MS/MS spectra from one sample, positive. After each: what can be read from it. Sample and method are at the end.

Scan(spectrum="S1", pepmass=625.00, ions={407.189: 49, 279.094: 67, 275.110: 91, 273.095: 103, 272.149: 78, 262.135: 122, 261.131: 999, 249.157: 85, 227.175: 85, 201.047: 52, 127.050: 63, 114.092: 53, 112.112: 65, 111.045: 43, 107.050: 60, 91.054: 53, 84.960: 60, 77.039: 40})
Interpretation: Likely inorganic or metal-containing ion. A better scan would help confirm this. (p = 0.78). RT = 166 s

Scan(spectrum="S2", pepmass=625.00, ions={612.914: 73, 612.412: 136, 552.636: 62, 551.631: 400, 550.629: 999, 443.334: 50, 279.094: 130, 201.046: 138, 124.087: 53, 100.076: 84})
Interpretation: Likely siloxane background ion. A better scan would help confirm this. (p = 0.93). RT = 748 s

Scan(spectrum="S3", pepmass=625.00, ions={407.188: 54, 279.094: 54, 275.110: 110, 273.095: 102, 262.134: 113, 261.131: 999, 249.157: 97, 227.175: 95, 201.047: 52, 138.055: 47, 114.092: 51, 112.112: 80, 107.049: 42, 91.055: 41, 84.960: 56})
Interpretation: Likely inorganic or metal-containing ion. A better scan would help confirm this. (p = 0.78). RT = 167 s

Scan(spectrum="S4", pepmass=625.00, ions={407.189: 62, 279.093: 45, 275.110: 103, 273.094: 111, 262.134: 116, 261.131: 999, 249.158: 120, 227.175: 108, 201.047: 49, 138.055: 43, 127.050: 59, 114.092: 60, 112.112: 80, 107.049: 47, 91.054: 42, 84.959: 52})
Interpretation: Likely inorganic or metal-containing ion. A better scan would help confirm this. (p = 0.78). RT = 167 s

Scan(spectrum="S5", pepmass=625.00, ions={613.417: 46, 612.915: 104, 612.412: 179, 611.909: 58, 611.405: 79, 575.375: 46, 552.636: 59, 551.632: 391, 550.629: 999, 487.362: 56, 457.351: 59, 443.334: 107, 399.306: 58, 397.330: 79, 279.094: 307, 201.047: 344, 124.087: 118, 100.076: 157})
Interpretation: Likely siloxane background ion. A better scan would help confirm this. (p = 0.93). RT = 749 s

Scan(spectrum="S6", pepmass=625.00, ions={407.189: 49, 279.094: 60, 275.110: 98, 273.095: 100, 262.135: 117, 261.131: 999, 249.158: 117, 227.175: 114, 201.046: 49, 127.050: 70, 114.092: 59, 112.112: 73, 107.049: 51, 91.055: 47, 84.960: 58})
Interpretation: Likely inorganic or metal-containing ion. A better scan would help confirm this. (p = 0.78). RT = 166 s

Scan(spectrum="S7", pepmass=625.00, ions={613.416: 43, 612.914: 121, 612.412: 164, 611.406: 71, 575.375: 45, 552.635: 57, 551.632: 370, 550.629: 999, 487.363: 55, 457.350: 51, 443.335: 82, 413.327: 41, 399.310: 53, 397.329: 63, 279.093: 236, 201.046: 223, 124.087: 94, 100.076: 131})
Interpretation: Likely siloxane background ion. A better scan would help confirm this. (p = 0.93). RT = 749 s

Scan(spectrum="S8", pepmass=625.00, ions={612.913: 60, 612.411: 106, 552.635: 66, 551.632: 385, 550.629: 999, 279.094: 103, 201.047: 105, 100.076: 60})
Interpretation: Likely siloxane background ion. A better scan would help confirm this. (p = 0.93). RT = 747 s

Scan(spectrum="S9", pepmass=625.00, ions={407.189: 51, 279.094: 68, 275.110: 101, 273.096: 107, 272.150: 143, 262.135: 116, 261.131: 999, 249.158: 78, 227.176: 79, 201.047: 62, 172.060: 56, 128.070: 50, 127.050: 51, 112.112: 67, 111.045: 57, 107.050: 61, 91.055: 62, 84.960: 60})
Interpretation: Likely inorganic or metal-containing ion. A better scan would help confirm this. (p = 0.78). RT = 165 s

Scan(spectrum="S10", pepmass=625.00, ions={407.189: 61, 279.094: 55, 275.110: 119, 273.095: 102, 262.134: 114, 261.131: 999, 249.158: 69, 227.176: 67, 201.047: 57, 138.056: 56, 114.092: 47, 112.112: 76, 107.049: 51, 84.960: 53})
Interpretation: Likely inorganic or metal-containing ion. A better scan would help confirm this. (p = 0.78). RT = 167 s

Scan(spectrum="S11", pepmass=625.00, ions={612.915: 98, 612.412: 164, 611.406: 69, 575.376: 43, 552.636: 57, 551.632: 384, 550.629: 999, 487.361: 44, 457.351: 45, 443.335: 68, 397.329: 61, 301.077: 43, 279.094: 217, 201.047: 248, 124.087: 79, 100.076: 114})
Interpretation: Likely siloxane background ion. A better scan would help confirm this. (p = 0.93). RT = 748 s

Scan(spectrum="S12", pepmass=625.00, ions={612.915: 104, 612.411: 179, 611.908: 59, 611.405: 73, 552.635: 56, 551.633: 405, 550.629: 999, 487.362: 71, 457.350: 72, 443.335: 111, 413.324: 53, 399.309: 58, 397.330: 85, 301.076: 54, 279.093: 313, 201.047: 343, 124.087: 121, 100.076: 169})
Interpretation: Likely siloxane background ion. A better scan would help confirm this. (p = 0.93). RT = 749 s

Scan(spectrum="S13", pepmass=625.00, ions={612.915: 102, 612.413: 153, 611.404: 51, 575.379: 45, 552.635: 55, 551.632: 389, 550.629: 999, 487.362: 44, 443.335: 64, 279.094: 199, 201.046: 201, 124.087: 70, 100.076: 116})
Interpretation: Likely siloxane background ion. A better scan would help confirm this. (p = 0.93). RT = 748 s

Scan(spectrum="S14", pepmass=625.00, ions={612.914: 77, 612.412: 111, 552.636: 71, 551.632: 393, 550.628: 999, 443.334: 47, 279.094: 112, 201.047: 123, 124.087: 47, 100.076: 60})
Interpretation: Likely siloxane background ion. A better scan would help confirm this. (p = 0.93). RT = 747 s

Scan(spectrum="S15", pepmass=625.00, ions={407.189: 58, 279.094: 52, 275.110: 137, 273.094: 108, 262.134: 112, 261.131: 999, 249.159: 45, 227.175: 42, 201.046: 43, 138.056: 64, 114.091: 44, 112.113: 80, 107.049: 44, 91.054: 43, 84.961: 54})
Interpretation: Likely inorganic or metal-containing ion. A better scan would help confirm this. (p = 0.78). RT = 167 s

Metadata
Source given for the study: cover crops
Setting: hydroponic
Method: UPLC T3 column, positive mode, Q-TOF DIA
Material: root exudate
Dataset: CoverCrop RootExudates LCMS/MS DIA
Accession: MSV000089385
